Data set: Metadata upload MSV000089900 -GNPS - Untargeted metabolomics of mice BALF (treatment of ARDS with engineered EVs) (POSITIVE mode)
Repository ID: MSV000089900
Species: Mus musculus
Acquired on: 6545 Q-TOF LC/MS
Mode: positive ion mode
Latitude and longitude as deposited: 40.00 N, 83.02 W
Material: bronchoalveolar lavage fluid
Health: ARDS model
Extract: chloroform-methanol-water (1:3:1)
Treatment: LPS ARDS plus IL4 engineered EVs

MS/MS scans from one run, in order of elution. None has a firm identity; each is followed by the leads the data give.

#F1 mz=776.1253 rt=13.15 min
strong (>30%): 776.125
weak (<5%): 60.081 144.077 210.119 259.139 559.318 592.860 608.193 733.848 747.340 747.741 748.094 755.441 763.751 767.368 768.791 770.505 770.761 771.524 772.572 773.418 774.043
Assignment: Precursor loses C2H4 to 748.094. No formula scored well. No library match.

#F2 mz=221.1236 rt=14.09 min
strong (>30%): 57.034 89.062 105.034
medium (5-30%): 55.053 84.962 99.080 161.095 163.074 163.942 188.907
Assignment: No formula scored well. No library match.

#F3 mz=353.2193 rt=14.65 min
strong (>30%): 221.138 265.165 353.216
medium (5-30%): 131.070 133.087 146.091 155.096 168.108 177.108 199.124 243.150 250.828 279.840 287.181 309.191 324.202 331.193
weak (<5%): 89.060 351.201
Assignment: Tentative formulas, best first: C17H29N4O4+ 0.09. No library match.

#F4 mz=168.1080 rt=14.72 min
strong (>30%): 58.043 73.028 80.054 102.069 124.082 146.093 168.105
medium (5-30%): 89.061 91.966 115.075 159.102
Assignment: No formula scored well. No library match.

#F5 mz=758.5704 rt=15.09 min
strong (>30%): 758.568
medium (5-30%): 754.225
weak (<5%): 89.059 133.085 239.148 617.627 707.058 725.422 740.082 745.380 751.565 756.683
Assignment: Tentative composition C42H81NO8P+. This scan alone may not settle the call.

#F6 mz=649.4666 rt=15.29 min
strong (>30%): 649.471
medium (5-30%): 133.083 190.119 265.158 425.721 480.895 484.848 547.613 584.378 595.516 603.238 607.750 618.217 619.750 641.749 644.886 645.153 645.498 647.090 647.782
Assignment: Tentative composition C36H66NaO8+. This ion alone may not settle the call.

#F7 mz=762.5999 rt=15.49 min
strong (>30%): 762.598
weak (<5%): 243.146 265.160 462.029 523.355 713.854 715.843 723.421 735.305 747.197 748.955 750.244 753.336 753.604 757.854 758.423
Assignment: Tentative composition C42H85NO8P+. This scan alone may not settle the call.

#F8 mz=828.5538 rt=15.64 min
strong (>30%): 645.487 769.480 [C43H71NaO8P+ loss of C3H9N] 828.555 [C46H80NNaO8P+ precursor]
medium (5-30%): 57.069 [C4H9+] 72.080 [C4H10N+] 86.095 [C5H12N+] 120.065 [C4H10NO3+] 120.082 [C8H10N+] 146.979 371.163 383.683 415.190 445.029 454.744 473.171 [C23H31NaO7P+] 478.330 583.479 623.504 642.504 646.495 736.388 768.511
Assignment: C46H80NNaO8P+; most likely C46H80NO8P as [M+Na]+. No structure assigned. Confidence 0.82.

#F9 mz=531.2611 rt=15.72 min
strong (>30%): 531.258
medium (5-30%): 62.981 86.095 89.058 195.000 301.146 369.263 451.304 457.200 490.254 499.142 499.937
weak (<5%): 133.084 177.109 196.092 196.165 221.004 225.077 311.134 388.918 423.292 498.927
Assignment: Precursor loses SO3 to 451.304. No formula scored well. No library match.

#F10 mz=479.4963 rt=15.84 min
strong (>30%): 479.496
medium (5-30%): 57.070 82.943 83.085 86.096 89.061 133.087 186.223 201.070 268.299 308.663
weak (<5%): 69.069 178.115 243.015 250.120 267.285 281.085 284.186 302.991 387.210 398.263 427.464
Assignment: No formula scored well. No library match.

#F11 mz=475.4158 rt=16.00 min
strong (>30%): 107.049 [C7H7O+] 149.060 [C9H9O2+]
medium (5-30%): 57.068 [C4H9+] 64.977 71.084 [C5H11+] 108.051 121.063 [C8H9O+] 129.056 [C6H9O3+] 163.110 166.086 167.070 [C9H11O3+] 194.989 204.980 252.114 339.285 379.158 394.016 429.287
weak (<5%): 85.097 167.015 197.076 441.143
Assignment: [M+H]+ of C31H54O3; a weak lead is octadecyl 3-(3-tert-butyl-4-hydroxyphenyl)propanoate, CCCCCCCCCCCCCCCCCCOC(=O)CCc1ccc(O)c(C(C)(C)C)c1 or something close to it. Confidence 0.52.
Chance of each structure for C31H54O3 [M+H]+: octadecyl 3-(3-tert-butyl-4-hydroxyphenyl)propanoate, CCCCCCCCCCCCCCCCCCOC(=O)CCc1ccc(O)c(C(C)(C)C)c1, p=0.39 | tetradecyl 3-(3,5-ditert-butyl-4-hydroxyphenyl)propanoate, CCCCCCCCCCCCCCOC(=O)CCc1cc(C(C)(C)C)c(O)c(C(C)(C)C)c1, p=0.04 | other, p=0.57

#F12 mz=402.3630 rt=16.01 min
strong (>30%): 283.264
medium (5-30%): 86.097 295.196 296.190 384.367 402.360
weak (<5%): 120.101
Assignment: Tentative formulas, best first: C23H48NO4+ 0.14. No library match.

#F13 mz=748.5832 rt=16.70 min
strong (>30%): 184.074
medium (5-30%): 86.096 [C5H12N+] 385.276 748.586 [C41H83NO8P+ precursor]
weak (<5%): 144.081 [C10H10N+] 293.164
Assignment: A weak lead: PC 33:0, C41H82NO8P, [M+H]+. Confidence 0.68.

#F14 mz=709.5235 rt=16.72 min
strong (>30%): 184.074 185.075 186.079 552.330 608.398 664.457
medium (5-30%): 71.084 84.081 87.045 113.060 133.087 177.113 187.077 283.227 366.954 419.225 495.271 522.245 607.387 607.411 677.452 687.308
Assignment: No formula scored well. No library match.

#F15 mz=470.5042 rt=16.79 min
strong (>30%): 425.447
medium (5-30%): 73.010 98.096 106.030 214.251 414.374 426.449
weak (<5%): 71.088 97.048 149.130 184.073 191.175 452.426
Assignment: Precursor loses C2H7N to 425.447. No formula scored well. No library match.

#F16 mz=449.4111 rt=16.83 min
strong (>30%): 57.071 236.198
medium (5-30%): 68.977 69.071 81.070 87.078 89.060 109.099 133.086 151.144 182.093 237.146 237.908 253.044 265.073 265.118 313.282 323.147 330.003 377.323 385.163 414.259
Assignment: No formula scored well. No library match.

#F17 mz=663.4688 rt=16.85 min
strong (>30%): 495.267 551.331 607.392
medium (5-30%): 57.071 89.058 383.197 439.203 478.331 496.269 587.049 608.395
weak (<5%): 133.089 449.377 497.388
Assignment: No formula scored well. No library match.

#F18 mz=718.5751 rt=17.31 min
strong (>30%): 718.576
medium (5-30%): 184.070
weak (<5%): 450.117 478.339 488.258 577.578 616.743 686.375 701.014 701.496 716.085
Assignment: Tentative composition C40H81NO7P+.

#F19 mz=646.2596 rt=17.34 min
strong (>30%): 89.061 [C4H9O2+] 133.088 [C6H13O3+] 177.115 460.283 489.266 646.257 [C25H44NO18+ precursor]
medium (5-30%): 73.063 [C4H9O+] 240.101 [C15H14NO2+] 264.264 279.198 [C17H27O3+] 319.031 [C11H11O11+] 371.152 [C14H27O11+] 400.254 [C17H38NO9+] 432.298 439.191 [C22H31O9+] 462.327 468.375 484.366 555.805 571.464 573.324 590.842
Assignment: Tentative composition C25H44NO18+. Confidence 0.57.

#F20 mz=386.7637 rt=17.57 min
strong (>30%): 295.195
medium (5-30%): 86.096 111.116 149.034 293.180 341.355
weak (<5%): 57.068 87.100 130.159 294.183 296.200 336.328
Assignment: No formula scored well. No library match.

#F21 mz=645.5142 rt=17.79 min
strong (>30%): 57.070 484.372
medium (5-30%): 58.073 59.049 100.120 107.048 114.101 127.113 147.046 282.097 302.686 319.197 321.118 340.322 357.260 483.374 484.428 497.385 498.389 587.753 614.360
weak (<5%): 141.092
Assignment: C36H70NO8+; most likely C36H66O8 as [M+NH4]+. No structure assigned. What was isolated is the M+1 isotope of that ion. Confidence 0.74.

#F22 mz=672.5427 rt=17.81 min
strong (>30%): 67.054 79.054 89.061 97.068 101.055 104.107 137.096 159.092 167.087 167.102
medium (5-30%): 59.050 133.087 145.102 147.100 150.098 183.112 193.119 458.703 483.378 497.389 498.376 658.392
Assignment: No formula scored well. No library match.
